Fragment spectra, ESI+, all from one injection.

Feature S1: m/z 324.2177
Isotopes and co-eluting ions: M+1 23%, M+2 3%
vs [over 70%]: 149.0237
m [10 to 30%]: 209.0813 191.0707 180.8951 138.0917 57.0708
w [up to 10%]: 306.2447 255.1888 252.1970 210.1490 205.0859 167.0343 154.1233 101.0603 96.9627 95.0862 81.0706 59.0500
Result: Likely formula C18H26O4 ([M+NH4]+, ion C18H30NO4+). Likely class: Benzene and substituted derivatives. RT = 1.8 min CE 27.5.
Peak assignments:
252.1970 C15H26NO2+ loss of C3H4O2
210.1490 C12H20NO2+ loss of C6H10O2
209.0813 C11H13O4+ loss of C7H17N
167.0343 C8H7O4+ loss of C10H23N
154.1233 C9H16NO+ loss of C9H14O3
149.0237 C8H5O3+ loss of C10H25NO
101.0603 C5H9O2+
95.0862 C7H11+
81.0706 C6H9+
59.0500 C3H7O+
57.0708 C4H9+

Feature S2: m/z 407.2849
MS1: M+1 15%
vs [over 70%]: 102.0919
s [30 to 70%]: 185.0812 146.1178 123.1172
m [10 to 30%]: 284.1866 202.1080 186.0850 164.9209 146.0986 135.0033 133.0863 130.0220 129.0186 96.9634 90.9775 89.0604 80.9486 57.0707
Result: Composition C20H40NO7+; not identified further. What was isolated is the M+1 isotope of that ion. RT = 1.8 min CE 27.5.

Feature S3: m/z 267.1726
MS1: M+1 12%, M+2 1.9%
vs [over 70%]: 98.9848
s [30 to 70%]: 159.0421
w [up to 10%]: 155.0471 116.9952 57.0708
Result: [M+H]+ of C12H27O4P, probably Tributyl phosphate, CCCCOP(=O)(OCCCC)OCCCC. Likely class: Organic phosphoric acids and derivatives. RT = 1.8 min CE 27.5.
Peak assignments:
155.0471 C4H12O4P+ loss of C8H16
98.9848 H4O4P+ loss of C12H24
Chance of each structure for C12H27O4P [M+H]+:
Tributyl phosphate, CCCCOP(=O)(OCCCC)OCCCC, p=82%
Triisobutyl phosphate, CC(C)COP(=O)(OCC(C)C)OCC(C)C, p=4%
other, p=14%

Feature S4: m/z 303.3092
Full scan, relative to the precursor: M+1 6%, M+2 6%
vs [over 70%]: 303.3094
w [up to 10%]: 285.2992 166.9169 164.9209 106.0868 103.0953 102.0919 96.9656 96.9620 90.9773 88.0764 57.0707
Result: Composition C18H40NO2+; not identified further. What was isolated is the M+1 isotope of that ion. RT = 1.9 min CE 27.5.

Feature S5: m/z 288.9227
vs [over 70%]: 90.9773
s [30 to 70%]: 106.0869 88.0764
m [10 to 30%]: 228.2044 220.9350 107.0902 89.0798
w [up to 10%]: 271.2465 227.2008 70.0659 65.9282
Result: Likely inorganic or metal-containing ion. The spectrum may be mixed. RT = 1.7 min CE 27.5.

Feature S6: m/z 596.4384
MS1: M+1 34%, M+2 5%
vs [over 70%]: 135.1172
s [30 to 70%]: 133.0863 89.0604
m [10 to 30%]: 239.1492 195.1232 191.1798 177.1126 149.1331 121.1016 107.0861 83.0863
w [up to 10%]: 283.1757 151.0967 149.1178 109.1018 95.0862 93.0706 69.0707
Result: Ion formula probably C30H62NO10+. RT = 1.8 min CE 27.5.
Peak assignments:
283.1757 C12H27O7+
239.1492 C10H23O6+
195.1232 C8H19O5+
191.1798 C14H23+
177.1126 C8H17O4+
151.0967 C6H15O4+
149.1331 C11H17+
149.1178 C7H17O3+
135.1172 C10H15+
133.0863 C6H13O3+
121.1016 C9H13+
109.1018 C8H13+
107.0861 C8H11+
95.0862 C7H11+
93.0706 C7H9+
89.0604 C4H9O2+
83.0863 C6H11+
69.0707 C5H9+

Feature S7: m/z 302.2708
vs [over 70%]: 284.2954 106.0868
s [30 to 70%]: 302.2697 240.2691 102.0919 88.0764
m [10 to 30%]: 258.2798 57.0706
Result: Likely formula C17H35NO3 ([M+H]+, ion C17H36NO3+). The spectrum may be mixed. RT = 1.8 min CE 27.5.
Peak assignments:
302.2697 C17H36NO3+ (precursor)
258.2798 C16H36NO+ loss of CO2
240.2691 C16H34N+ loss of CH2O3
106.0868 C4H12NO2+ loss of C13H24O
102.0919 C5H12NO+
88.0764 C4H10NO+
57.0706 C4H9+

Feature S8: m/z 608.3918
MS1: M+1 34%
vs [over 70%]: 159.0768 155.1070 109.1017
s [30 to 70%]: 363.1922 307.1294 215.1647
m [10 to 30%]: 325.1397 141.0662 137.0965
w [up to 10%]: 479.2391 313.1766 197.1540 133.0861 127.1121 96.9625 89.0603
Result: Candidate ion formulas, none certain: C32H54N3O8+ (score 0.83, explains 93%). Assuming C32H54N3O8+: fragment formulas: 363.1922 C19H27N2O5+, 325.1397 C15H21N2O6+, 313.1766 C15H25N2O5+, 307.1294 C15H19N2O5+, 215.1647 C12H23O3+, 159.0768 C6H11N2O3+, 155.1070 C9H15O2+, 141.0662 C6H9N2O2+, 137.0965 C9H13O+, 127.1121 C8H15O+, 109.1017 C8H13+. RT = 1.8 min CE 27.5.

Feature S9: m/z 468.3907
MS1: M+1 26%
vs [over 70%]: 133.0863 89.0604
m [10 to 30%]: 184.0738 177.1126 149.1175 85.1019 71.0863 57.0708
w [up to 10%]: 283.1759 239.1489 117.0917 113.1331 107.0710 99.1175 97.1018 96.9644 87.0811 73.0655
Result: Tentatively Hexaethylene glycol monododecyl ether, CCCCCCCCCCCCOCCOCCOCCOCCOCCOCCO or a related isomer (C24H50O7, [M+NH4]+). Likely class: Organooxygen compounds. RT = 1.9 min CE 27.5.
Peak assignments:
283.1759 C12H27O7+ loss of C12H27N
149.1175 C7H17O3+
117.0917 C6H13O2+
113.1331 C8H17+
107.0710 C4H11O3+
99.1175 C7H15+
97.1018 C7H13+
87.0811 C5H11O+
85.1019 C6H13+
73.0655 C4H9O+
71.0863 C5H11+
57.0708 C4H9+
Chance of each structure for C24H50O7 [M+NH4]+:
Hexaethylene glycol monododecyl ether, CCCCCCCCCCCCOCCOCCOCCOCCOCCOCCO, p=55%
other, p=45%

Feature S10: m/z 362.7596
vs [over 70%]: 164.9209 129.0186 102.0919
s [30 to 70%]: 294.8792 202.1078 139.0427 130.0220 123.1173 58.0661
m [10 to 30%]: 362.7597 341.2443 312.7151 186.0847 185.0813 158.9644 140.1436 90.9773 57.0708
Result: Small ions: 140.1436 C9H18N+, 129.0186 C5H5O4+, 123.1173 C9H15+, 102.0919 C5H12NO+. The spectrum may be mixed. RT = 1.7 min CE 27.5.

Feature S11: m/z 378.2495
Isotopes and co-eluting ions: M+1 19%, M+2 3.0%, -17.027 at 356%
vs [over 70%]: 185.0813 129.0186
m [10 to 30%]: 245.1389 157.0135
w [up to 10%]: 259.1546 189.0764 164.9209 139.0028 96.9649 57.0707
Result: [M+NH4]+ of C18H32O7, probably Tributyl citrate, CCCCOC(=O)CC(O)(CC(=O)OCCCC)C(=O)OCCCC. Likely class: Carboxylic acids and derivatives. RT = 1.9 min CE 27.5.
Peak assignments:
259.1546 C13H23O5+ loss of C5H13NO2
245.1389 C12H21O5+ loss of C6H15NO2
185.0813 C9H13O4+ loss of C9H23NO3
157.0135 C6H5O5+
129.0186 C5H5O4+
Chance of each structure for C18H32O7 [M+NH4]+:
Tributyl citrate, CCCCOC(=O)CC(O)(CC(=O)OCCCC)C(=O)OCCCC, p=73%
tris(2-methylpropyl) 2-hydroxypropane-1,2,3-tricarboxylate, CC(C)COC(=O)CC(O)(CC(=O)OCC(C)C)C(=O)OCC(C)C, p=5%
dibutyl 2-(1-butylperoxyethenyl)-2-hydroxybutanedioate, C=C(OOCCCC)C(O)(CC(=O)OCCCC)C(=O)OCCCC, p=3%
other, p=19%

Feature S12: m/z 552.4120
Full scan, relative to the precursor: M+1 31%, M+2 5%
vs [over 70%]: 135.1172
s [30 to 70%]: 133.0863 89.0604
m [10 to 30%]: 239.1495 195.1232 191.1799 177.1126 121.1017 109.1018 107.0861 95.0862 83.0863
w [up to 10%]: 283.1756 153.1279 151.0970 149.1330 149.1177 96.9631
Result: Ion formula probably C28H58NO9+. RT = 1.8 min CE 27.5.
Peak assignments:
283.1756 C12H27O7+
239.1495 C10H23O6+
195.1232 C8H19O5+
191.1799 C14H23+
177.1126 C8H17O4+
153.1279 C10H17O+
151.0970 C6H15O4+
149.1330 C11H17+
149.1177 C7H17O3+
135.1172 C10H15+
133.0863 C6H13O3+
121.1017 C9H13+
109.1018 C8H13+
107.0861 C8H11+
95.0862 C7H11+
89.0604 C4H9O2+
83.0863 C6H11+

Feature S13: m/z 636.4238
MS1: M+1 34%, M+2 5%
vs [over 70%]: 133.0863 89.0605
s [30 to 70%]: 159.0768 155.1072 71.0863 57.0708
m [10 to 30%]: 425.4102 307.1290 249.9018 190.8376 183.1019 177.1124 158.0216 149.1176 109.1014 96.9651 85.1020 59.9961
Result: Small ions: 159.0768 C6H11N2O3+, 155.1072 C9H15O2+, 149.1176 C7H17O3+, 133.0863 C6H13O3+, 109.1014 C8H13+, 89.0605 C4H9O2+, 85.1020 C6H13+. Often a marker: 133.0863 (polyethylene glycol unit), 89.0605 (polyethylene glycol unit); isomers are possible. Candidate ion formulas, none certain: C34H58N3O8+ (score 0.32, explains 70%). RT = 1.9 min CE 27.5.

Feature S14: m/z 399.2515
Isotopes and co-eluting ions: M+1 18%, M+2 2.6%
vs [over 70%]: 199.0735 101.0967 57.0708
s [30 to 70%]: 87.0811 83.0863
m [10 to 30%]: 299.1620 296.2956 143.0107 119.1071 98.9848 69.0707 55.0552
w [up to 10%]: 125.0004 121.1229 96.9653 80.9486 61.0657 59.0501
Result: [M+H]+ of C18H39O7P, probably Tri(butoxyethyl)phosphate, CCCCOCCOP(=O)(OCCOCCCC)OCCOCCCC. Likely class: Organic phosphoric acids and derivatives. RT = 1.9 min CE 27.5.
Peak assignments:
299.1620 C12H28O6P+ loss of C6H12O
199.0735 C6H16O5P+
143.0107 C2H8O5P+
125.0004 C2H6O4P+
119.1071 C6H15O2+
101.0967 C6H13O+
98.9848 H4O4P+
87.0811 C5H11O+
83.0863 C6H11+
69.0707 C5H9+
61.0657 C3H9O+
59.0501 C3H7O+
57.0708 C4H9+
55.0552 C4H7+
Chance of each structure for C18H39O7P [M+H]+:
Tri(butoxyethyl)phosphate, CCCCOCCOP(=O)(OCCOCCCC)OCCOCCCC, p=84%
other, p=16%

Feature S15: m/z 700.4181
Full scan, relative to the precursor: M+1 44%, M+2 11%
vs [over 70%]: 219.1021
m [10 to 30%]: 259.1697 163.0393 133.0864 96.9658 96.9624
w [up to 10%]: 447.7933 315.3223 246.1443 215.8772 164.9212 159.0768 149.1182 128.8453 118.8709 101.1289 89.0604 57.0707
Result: Small ions: 159.0768 C6H11N2O3+, 149.1182 C7H17O3+, 133.0864 C6H13O3+, 89.0604 C4H9O2+. Candidate ion formulas, none certain: C30H62N5O11S+ (score 0.21, explains 54%); C38H58N3O9+ (score 0.15, explains 50%). RT = 1.8 min CE 27.5.

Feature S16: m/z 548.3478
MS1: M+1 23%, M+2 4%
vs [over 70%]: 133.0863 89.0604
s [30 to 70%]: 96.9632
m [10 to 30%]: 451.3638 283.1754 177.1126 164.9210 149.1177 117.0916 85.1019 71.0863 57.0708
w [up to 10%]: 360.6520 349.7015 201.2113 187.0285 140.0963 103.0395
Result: Tentatively CCCCCCCCCCCCOCCOCCOCCOCCOCCOCCOS(=O)(=O)O or a related isomer (C24H50O10S, [M+NH4]+). Likely class: Organic sulfuric acids and derivatives. RT = 1.9 min CE 27.5.
Peak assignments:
451.3638 C24H51O7+ loss of H3NO3S
283.1754 C12H27O7+
187.0285 C4H11O6S+
177.1126 C8H17O4+
149.1177 C7H17O3+
133.0863 C6H13O3+
117.0916 C6H13O2+
103.0395 C4H7O3+
89.0604 C4H9O2+
85.1019 C6H13+
71.0863 C5H11+
57.0708 C4H9+
Chance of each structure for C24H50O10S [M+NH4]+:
CCCCCCCCCCCCOCCOCCOCCOCCOCCOCCOS(=O)(=O)O, p=61%
other, p=39%

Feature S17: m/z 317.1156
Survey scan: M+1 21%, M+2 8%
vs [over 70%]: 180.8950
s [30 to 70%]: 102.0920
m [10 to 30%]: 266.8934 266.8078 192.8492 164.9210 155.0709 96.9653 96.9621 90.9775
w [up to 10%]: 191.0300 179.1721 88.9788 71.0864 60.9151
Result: Composition C16H22KO4+; not identified further. Another ion of the same compound would help confirm this. Some main peaks are unassigned, so the spectrum may be mixed. RT = 1.9 min CE 27.5.

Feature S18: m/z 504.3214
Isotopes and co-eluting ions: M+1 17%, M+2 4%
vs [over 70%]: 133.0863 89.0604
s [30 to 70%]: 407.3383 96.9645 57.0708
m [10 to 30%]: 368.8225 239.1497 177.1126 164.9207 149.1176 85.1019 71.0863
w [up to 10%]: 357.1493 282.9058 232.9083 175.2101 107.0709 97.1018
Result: Tentatively C12-alkyl-5-ethoxy-sulfate, CCCCCCCCCCCCOCCOCCOCCOCCOCCOS(=O)(=O)O or a related isomer (C22H46O9S, [M+NH4]+). RT = 1.9 min CE 27.5.
Peak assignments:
407.3383 C22H47O6+ loss of H3NO3S
239.1497 C10H23O6+
177.1126 C8H17O4+
149.1176 C7H17O3+
133.0863 C6H13O3+
107.0709 C4H11O3+
97.1018 C7H13+
89.0604 C4H9O2+
85.1019 C6H13+
71.0863 C5H11+
57.0708 C4H9+
Chance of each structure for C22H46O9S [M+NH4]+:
C12-alkyl-5-ethoxy-sulfate, CCCCCCCCCCCCOCCOCCOCCOCCOCCOS(=O)(=O)O, p=55%
other, p=45%

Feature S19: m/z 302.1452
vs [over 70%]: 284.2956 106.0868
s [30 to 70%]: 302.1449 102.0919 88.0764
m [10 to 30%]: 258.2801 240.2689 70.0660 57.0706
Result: Small ions: 106.0868 C4H12NO2+, 102.0919 C5H12NO+, 88.0764 C4H10NO+. The spectrum may be mixed. RT = 1.9 min CE 27.5.

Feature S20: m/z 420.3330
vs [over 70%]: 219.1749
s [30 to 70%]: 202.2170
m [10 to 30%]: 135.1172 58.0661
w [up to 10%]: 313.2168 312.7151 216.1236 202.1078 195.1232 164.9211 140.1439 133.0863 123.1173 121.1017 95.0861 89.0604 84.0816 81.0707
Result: Composition C22H46NO6+; not identified further. This scan alone may not settle the call. The spectrum may be mixed. RT = 1.9 min CE 27.5.
Peak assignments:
219.1749 C15H23O+
216.1236 C10H18NO4+
202.2170 C12H28NO+
202.1078 C9H16NO4+
195.1232 C8H19O5+
135.1172 C10H15+
123.1173 C9H15+
95.0861 C7H11+

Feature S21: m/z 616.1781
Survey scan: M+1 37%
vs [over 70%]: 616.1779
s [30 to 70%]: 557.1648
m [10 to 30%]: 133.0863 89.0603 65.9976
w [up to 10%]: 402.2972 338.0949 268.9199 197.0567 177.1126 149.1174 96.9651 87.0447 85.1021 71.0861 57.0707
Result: Small ions: 149.1174 C7H17O3+, 133.0863 C6H13O3+, 89.0603 C4H9O2+, 87.0447 C4H7O2+, 71.0861 C5H11+. Often a marker: 133.0863 (polyethylene glycol unit), 89.0603 (polyethylene glycol unit); isomers are possible. Candidate ion formulas, none certain: C28H30N3O13+ (score 0.33, explains 77%). RT = 1.7 min CE 27.5.

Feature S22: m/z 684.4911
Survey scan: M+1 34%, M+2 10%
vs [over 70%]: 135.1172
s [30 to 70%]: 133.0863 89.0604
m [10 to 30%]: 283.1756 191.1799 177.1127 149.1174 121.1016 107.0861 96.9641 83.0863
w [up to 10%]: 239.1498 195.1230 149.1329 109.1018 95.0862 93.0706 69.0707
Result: Likely formula C34H66O12 ([M+NH4]+, ion C34H70NO12+). RT = 1.8 min CE 27.5.
Peak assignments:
283.1756 C12H27O7+
239.1498 C10H23O6+
195.1230 C8H19O5+
191.1799 C14H23+
177.1127 C8H17O4+
149.1329 C11H17+
149.1174 C7H17O3+
135.1172 C10H15+
133.0863 C6H13O3+
121.1016 C9H13+
109.1018 C8H13+
107.0861 C8H11+
95.0862 C7H11+
93.0706 C7H9+
89.0604 C4H9O2+
83.0863 C6H11+
69.0707 C5H9+
Chance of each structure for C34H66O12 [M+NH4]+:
CC(C)CC(C)(C#CC(C)(CC(C)C)OCCOCCOCCOCCOCCO)OCCOCCOCCOCCOCCO, p=35%
other, p=65%

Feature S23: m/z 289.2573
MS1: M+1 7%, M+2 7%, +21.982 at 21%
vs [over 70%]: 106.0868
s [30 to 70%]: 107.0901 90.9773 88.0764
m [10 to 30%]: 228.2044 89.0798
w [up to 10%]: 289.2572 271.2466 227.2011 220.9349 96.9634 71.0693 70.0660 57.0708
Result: [M+H]+ of C16H33NO3; probably Lauryl diethanolamide, CCCCCCCCCCCC(=O)N(CCO)CCO or a near isomer. Likely class: Fatty Acyls. What was isolated is the M+1 isotope of that ion. RT = 1.7 min CE 27.5.

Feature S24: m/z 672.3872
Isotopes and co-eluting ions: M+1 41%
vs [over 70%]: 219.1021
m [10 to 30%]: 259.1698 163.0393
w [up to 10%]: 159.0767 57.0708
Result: Small ions: 159.0767 C6H11N2O3+. Candidate ion formulas, none certain: C36H54N3O9+ (score 0.39, explains 88%). RT = 1.7 min CE 27.5.

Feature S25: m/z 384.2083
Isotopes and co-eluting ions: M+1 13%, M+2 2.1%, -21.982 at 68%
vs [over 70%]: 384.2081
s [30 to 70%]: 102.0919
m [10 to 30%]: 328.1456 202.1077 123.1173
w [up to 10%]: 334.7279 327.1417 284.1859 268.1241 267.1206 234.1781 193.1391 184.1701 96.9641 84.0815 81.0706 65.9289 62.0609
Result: Composition C18H32NaO7+; not identified further. What was isolated is the M+1 isotope of that ion. RT = 1.9 min CE 27.5.

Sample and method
Organism: Homo sapiens
Instrument: Thermo Q Exactive Orbitrap
Extract: acetonitrile phase (polar lipids)
Clinical group: healthy
Material: adipose tissue
Run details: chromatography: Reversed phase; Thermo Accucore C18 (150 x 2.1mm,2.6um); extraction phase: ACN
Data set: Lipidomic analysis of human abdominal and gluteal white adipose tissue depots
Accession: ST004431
